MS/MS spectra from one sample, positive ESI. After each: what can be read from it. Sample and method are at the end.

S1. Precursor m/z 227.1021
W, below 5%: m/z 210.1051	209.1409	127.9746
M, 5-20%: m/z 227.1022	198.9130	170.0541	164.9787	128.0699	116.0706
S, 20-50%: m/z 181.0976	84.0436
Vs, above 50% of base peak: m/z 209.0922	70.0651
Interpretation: Tentatively Cyclo(Pro-Glu), O=C(O)CCC1NC(=O)C2CCCN2C1=O or a related isomer (C10H14N2O4, [M+H]+). Likely class: Carboxylic acids and derivatives. Observed at 153 s.
Ranked candidates for C10H14N2O4 [M+H]+: Cyclo(Pro-Glu), O=C(O)CCC1NC(=O)C2CCCN2C1=O 0.60; CC(C(=O)O)N1CC(=O)N2CCCC2C1=O 0.04; other 0.36
Assigned peaks: 70.0651 = C4H8N+ loss of C6H7NO4; 84.0436 = C4H6NO+ loss of C6H9NO3; 116.0706 = C5H10NO2+ loss of C5H5NO2; 128.0699 = C6H10NO2+ loss of C4H5NO2; 181.0976 = C9H13N2O2+ loss of CH2O2; 209.0922 = C10H13N2O3+ loss of H2O; 227.1022 = C10H15N2O4+ (precursor)

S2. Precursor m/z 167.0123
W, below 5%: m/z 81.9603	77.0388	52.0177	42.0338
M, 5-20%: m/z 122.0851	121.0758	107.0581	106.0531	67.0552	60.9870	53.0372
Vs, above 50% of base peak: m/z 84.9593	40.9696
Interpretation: Reads as inorganic or metal-containing ion. Observed at 195 s.

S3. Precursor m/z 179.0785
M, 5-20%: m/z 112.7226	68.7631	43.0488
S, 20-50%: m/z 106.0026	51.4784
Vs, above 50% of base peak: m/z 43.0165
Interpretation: Ion formula C7H12N2NaO2+; adduct and structure open. This ion alone may not settle the call. Observed at 125 s.

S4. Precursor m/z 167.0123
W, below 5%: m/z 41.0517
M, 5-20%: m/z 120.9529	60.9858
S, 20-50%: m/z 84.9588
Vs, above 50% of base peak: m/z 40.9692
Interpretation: Reads as inorganic or metal-containing ion. Observed at 49 s.

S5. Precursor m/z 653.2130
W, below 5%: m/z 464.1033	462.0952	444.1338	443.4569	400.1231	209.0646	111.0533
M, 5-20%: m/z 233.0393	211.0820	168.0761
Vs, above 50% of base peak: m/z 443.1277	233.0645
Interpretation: By mass alone: 168.0761 C7H10N3O2+. Candidate ion formulas, none certain: C24H37N4O17+ 0.19. Observed at 179 s.

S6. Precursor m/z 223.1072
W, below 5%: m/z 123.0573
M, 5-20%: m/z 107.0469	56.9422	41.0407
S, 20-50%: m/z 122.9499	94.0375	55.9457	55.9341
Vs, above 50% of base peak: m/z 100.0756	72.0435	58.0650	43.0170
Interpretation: Likely formula C11H14N2O3 ([M+H]+, ion C11H15N2O3+). Observed at 119 s.
Assigned peaks: 43.0170 = C2H3O+ loss of C9H12N2O2; 58.0650 = C3H8N+ loss of C8H7NO3; 72.0435 = C3H6NO+ loss of C8H9NO2; 100.0756 = C5H10NO+ loss of C6H5NO2

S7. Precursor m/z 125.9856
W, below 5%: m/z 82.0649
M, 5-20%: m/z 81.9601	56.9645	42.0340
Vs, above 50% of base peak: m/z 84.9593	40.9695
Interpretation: Reads as inorganic or metal-containing ion. Observed at 186 s.

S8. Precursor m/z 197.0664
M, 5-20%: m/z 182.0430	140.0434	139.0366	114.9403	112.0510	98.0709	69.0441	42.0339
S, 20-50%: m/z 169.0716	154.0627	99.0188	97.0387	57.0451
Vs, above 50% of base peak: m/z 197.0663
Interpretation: Likely formula C7H8N4O3 ([M+H]+, ion C7H9N4O3+). Likely class: Imidazopyrimidines. Observed at 129 s.
Ranked candidates for C7H8N4O3 [M+H]+: Cn1c(=O)[nH]c(=O)c2[nH]c(=O)n(C)c21 0.09; 6,8-dihydroxy-3,7-dimethylpurin-2-one, Cn1c(=O)[nH]c(=O)c2c1[nH]c(=O)n2C 0.05; 1,3-dimethyluric acid, Cn1c(=O)c2[nH]c(=O)[nH]c2n(C)c1=O 0.05; other 0.81
Assigned peaks: 42.0339 = C2H4N+ loss of C5H5N3O3; 57.0451 = C2H5N2+ loss of C5H4N2O3; 69.0441 = C3H5N2+ loss of C4H4N2O3; 97.0387 = C4H5N2O+ loss of C3H4N2O2; 98.0709 = C4H8N3+ loss of C3HNO3; 99.0188 = C3H3N2O2+ loss of C4H6N2O; 112.0510 = C4H6N3O+ loss of C3H3NO2; 139.0366 = C5H5N3O2+•; 169.0716 = C6H9N4O2+ loss of CO; 182.0430 = C6H6N4O3+•; 197.0663 = C7H9N4O3+ (precursor)

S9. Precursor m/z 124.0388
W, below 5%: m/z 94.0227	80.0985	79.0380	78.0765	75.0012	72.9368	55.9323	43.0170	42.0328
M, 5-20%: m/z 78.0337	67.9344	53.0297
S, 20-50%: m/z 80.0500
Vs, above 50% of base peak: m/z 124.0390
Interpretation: [M+H]+ of C6H5NO2, probably nicotinic acid, O=C(O)c1cccnc1. Likely class: Pyridines and derivatives. A better scan would help confirm this. Observed at 118 s.
Ranked candidates for C6H5NO2 [M+H]+: nicotinic acid, O=C(O)c1cccnc1 0.83; other 0.17
Assigned peaks: 42.0328 = C2H4N+ loss of C4H2O2; 43.0170 = C2H3O+ loss of C4H3NO; 78.0337 = C5H4N+ loss of CH2O2; 80.0500 = C5H6N+ loss of CO2; 124.0390 = C6H6NO2+ (precursor)

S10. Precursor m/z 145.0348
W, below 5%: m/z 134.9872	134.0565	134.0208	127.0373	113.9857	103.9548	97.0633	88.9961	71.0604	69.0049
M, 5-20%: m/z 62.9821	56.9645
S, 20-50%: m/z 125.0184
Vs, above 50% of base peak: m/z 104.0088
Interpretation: Reads as inorganic or metal-containing ion. A better scan would help confirm this. Observed at 176 s.

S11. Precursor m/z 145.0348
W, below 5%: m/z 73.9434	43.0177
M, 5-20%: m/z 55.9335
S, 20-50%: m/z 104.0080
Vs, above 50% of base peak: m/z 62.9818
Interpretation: Reads as inorganic or metal-containing ion. A better scan would help confirm this. Observed at 41 s.

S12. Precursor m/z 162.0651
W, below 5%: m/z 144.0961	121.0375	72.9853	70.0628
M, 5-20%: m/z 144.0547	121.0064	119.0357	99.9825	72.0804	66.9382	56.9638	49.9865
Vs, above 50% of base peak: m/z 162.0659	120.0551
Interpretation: Best ion formula, uncertain: C8H8N3O+. A better scan would help confirm this. Observed at 164 s.
Assigned peaks: 119.0357 = C7H5NO+•; 120.0551 = C6H6N3+ loss of C2H2O; 144.0547 = C8H6N3+ loss of H2O; 162.0659 = C8H8N3O+ (precursor)

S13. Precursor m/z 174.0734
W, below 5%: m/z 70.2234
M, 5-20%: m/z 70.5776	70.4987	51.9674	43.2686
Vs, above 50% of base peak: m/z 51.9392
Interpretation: Ion formula C5H13NNaO4+; adduct and structure open. This ion alone may not settle the call. Much of the strong signal is not assigned to this ion. Observed at 87 s.

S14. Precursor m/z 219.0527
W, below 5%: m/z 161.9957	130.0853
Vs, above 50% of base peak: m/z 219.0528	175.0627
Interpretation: Best ion formula, uncertain: C8H12ClN2O3+. A better scan would help confirm this. Observed at 87 s.
Assigned peaks: 161.9957 = C5H5ClNO3+ loss of C3H7N; 175.0627 = C7H12ClN2O+ loss of CO2; 219.0528 = C8H12ClN2O3+ (precursor)

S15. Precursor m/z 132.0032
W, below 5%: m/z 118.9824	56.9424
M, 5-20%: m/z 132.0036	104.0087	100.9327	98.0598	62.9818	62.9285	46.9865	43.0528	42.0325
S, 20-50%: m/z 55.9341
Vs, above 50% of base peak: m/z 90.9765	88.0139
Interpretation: Likely salt cluster ion: C3H4NO2Na2+. A better scan would help confirm this. Observed at 4 s.

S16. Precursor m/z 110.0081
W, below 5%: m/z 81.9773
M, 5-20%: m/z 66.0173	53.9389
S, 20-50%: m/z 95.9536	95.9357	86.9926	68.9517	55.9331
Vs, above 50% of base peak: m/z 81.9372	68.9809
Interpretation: Reads as inorganic or metal-containing ion. Observed at 38 s.

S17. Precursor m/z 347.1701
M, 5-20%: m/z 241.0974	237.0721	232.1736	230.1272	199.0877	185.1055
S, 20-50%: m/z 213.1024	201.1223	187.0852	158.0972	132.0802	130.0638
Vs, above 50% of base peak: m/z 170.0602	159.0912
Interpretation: Tentatively CC(N)C(=O)NC(Cc1c[nH]c2ccccc12)C(=O)NC(C)C(=O)O or a related isomer (C17H22N4O4, [M+H]+). Observed at 191 s.
Ranked candidates for C17H22N4O4 [M+H]+: CC(NC(=O)C(C)NC(=O)C(N)Cc1c[nH]c2ccccc12)C(=O)O 0.06; CC(N)C(=O)NC(Cc1c[nH]c2ccccc12)C(=O)NC(C)C(=O)O 0.04; other 0.90
Assigned peaks: 130.0638 = C9H8N+; 132.0802 = C9H10N+; 159.0912 = C10H11N2+ loss of C7H12N2O4; 170.0602 = C11H8NO+ loss of C6H15N3O3; 187.0852 = C11H11N2O+ loss of C6H12N2O3; 201.1223 = C9H17N2O3+ loss of C8H6N2O; 213.1024 = C13H13N2O+ loss of C4H10N2O3; 230.1272 = C13H16N3O+ loss of C4H7NO3; 241.0974 = C14H13N2O2+ loss of C3H10N2O2

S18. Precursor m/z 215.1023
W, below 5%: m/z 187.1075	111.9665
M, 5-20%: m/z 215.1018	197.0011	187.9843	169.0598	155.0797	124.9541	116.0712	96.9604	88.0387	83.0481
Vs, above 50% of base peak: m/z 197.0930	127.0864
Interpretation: Likely formula C9H14N2O4 ([M+H]+, ion C9H15N2O4+). Likely class: Carboxylic acids and derivatives. A better scan would help confirm this. Observed at 144 s.
Assigned peaks: 83.0481 = C5H7O+ loss of C4H8N2O3; 88.0387 = C3H6NO2+ loss of C6H9NO2; 116.0712 = C5H10NO2+ loss of C4H5NO2; 127.0864 = C6H11N2O+ loss of C3H4O3; 169.0598 = C7H9N2O3+ loss of C2H6O; 187.1075 = C8H15N2O3+ loss of CO; 215.1018 = C9H15N2O4+ (precursor)

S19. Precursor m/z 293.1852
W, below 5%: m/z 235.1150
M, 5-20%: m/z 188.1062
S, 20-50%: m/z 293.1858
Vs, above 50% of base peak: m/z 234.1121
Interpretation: Likely formula C16H25N2O3 ([M]+, ion C16H25N2O3+). Likely class: Carboxylic acids and derivatives. Observed at 204 s.
Ranked candidates for C16H25N2O3 [M]+: C[N+](C)(C)CCCC(=O)NC(Cc1ccccc1)C(=O)O (in silico) 0.22; other 0.78
Assigned peaks: 188.1062 = C12H14NO+ loss of C4H11NO2; 234.1121 = C13H16NO3+ loss of C3H9N; 293.1858 = C16H25N2O3+ (precursor)

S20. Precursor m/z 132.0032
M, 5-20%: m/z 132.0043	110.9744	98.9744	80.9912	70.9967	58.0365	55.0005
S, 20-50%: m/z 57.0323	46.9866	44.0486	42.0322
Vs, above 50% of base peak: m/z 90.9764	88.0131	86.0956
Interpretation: Likely salt cluster ion: C3H4NO2Na2+. A better scan would help confirm this. Observed at 114 s.

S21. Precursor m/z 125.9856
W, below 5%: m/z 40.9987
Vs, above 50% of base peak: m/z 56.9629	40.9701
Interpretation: Reads as inorganic or metal-containing ion. A better scan would help confirm this. Observed at 114 s.

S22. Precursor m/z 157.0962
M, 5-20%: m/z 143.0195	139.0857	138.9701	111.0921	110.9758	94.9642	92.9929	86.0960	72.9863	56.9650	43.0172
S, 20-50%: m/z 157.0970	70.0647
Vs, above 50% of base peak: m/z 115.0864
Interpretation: Likely formula C7H12N2O2 ([M+H]+, ion C7H13N2O2+). A better scan would help confirm this. Observed at 126 s.
Ranked candidates: CC(=O)NC1CCCNC1=O as [M+H]+ 0.24; N-(1-formylpyrrolidin-2-yl)acetamide, CC(=O)NC1CCCN1C=O as [M+H]+ 0.05; N-Alpha-Acetyl-Ornithine, CC(=O)NC(CCCN)C(=O)O as [M+H-H2O]+ 0.03; other 0.68
Assigned peaks: 43.0172 = C2H3O+ loss of C5H10N2O; 70.0647 = C4H8N+ loss of C3H5NO2; 86.0960 = C5H12N+ loss of C2HNO2; 111.0921 = C6H11N2+ loss of CH2O2; 115.0864 = C5H11N2O+ loss of C2H2O; 139.0857 = C7H11N2O+ loss of H2O; 157.0970 = C7H13N2O2+ (precursor)

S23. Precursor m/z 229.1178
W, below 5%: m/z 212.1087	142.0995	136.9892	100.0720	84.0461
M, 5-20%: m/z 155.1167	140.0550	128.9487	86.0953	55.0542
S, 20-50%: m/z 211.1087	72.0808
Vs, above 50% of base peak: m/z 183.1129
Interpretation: Ion formula C10H17N2O4+; adduct and structure open. Likely class: Carboxylic acids and derivatives. A better scan would help confirm this. Observed at 157 s.
Ranked candidates for C10H16N2O4 [M+H]+: Pyroglutamylvaline, CC(C)C(NC(=O)C1CCC(=O)N1)C(=O)O 0.26; 3-(3,6-dioxo-5-propan-2-ylpiperazin-2-yl)propanoic acid, CC(C)C1NC(=O)C(CCC(=O)O)NC1=O 0.07; other 0.67
Assigned peaks: 55.0542 = C4H7+ loss of C6H10N2O4; 72.0808 = C4H10N+ loss of C6H7NO4; 86.0953 = C5H12N+ loss of C5H5NO4; 155.1167 = C8H15N2O+ loss of C2H2O3; 183.1129 = C9H15N2O2+ loss of CH2O2

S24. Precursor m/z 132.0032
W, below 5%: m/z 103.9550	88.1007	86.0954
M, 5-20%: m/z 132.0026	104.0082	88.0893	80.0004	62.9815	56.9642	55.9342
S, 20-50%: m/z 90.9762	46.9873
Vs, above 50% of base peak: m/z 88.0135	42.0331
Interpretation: Reads as inorganic or metal-containing ion. A better scan would help confirm this. Observed at 198 s.

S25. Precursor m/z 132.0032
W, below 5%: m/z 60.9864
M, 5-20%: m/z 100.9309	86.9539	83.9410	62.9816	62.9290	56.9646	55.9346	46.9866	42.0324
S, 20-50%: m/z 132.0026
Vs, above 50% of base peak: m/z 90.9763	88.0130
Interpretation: Reads as inorganic or metal-containing ion. A better scan would help confirm this. Observed at 63 s.

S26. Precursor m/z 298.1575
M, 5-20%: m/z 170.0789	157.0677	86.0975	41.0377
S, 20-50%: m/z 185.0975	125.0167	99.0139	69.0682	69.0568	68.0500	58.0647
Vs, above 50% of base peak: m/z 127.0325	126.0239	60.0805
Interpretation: Best ion formula, uncertain: C14H24N3O2S+. Observed at 150 s.
Assigned peaks: 41.0377 = C3H5+; 58.0647 = C3H8N+; 60.0805 = C3H10N+; 68.0500 = C4H6N+; 125.0167 = C5H5N2S+ loss of C9H19NO2; 126.0239 = C5H6N2S+•; 127.0325 = C5H7N2S+ loss of C9H17NO2; 157.0677 = C8H13OS+ loss of C6H11N3O

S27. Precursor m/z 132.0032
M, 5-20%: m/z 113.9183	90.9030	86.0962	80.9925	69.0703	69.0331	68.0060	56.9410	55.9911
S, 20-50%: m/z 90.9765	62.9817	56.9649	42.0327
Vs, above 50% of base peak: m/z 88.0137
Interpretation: Likely salt cluster ion: C3H4NO2Na2+. A better scan would help confirm this. Observed at 158 s.

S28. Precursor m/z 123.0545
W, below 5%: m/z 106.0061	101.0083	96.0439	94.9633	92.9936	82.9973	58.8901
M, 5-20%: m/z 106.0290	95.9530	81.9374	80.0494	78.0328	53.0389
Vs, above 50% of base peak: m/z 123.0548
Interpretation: Tentatively Nicotinamide, NC(=O)c1cccnc1 or a related isomer (C6H6N2O, [M+H]+). Likely class: Pyridines and derivatives. Observed at 110 s.
Ranked candidates for C6H6N2O [M+H]+: Nicotinamide, NC(=O)c1cccnc1 0.33; other 0.67
Assigned peaks: 53.0389 = C4H5+ loss of C2H2N2O; 78.0328 = C5H4N+ loss of CH3NO; 80.0494 = C5H6N+ loss of HNCO; 96.0439 = C5H6NO+ loss of HCN; 106.0290 = C6H4NO+ loss of NH3; 123.0548 = C6H7N2O+ (precursor)

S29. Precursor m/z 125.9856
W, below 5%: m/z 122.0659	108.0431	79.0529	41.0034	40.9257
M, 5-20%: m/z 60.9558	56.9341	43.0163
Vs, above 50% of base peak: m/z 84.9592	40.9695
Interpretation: Reads as inorganic or metal-containing ion. Observed at 157 s.

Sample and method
Organism: Aspergillus section Flavi
Mass spectrometer: Agilent Quadrupole Time-of-Flight LC/MS
Preparation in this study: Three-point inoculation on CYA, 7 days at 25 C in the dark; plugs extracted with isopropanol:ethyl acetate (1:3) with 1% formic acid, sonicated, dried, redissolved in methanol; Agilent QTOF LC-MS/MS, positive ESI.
Sample: time: 7 days; material: agar culture plugs; extract: isopropanol:ethyl acetate (1:3) with 1% formic acid; medium: Czapek yeast agar (CYA)
Data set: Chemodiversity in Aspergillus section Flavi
